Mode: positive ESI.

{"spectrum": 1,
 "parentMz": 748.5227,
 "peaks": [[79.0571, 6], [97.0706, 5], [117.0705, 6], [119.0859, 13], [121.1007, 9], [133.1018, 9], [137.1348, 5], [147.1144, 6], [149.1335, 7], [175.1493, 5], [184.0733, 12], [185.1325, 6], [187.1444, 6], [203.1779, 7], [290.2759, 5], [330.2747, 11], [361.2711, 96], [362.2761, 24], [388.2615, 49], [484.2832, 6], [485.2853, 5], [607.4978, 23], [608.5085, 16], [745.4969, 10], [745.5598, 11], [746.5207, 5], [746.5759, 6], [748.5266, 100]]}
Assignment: The ion is C43H75NO7P+. Retention 12.7 min.

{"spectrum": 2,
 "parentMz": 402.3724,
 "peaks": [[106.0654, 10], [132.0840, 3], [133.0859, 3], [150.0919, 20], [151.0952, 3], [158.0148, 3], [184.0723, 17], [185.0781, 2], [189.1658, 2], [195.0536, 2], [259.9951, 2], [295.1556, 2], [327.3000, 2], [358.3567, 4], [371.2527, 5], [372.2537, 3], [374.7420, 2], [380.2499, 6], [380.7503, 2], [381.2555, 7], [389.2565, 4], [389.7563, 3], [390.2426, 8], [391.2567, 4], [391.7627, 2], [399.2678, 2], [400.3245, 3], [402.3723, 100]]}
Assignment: By mass alone: 150.0919 C9H12NO+, 106.0654 C7H8N+. Formula: undetermined. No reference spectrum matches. Retention 12.6 min.

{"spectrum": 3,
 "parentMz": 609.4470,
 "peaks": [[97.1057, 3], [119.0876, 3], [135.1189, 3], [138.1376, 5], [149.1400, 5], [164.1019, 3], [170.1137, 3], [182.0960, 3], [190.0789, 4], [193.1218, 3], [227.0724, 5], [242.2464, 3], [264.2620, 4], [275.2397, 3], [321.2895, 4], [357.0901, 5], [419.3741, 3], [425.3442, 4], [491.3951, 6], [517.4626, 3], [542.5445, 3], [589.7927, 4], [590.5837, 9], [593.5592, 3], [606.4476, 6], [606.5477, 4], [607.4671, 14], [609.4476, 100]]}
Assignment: By mass alone: 149.1400 C5H17N4O+. Formula: undetermined. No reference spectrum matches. Retention 12.9 min.

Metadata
Species: Mus musculus
Mass spectrometer: maXis
Extract: ethanol-water (9:1)
Health: NASH driven HCC, TGFbrko
Time: 5 months
Antibiotics: none
Strain: FVB
Material: feces
Method: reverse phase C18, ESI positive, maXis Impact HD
Treatment: high-fat diet
Project: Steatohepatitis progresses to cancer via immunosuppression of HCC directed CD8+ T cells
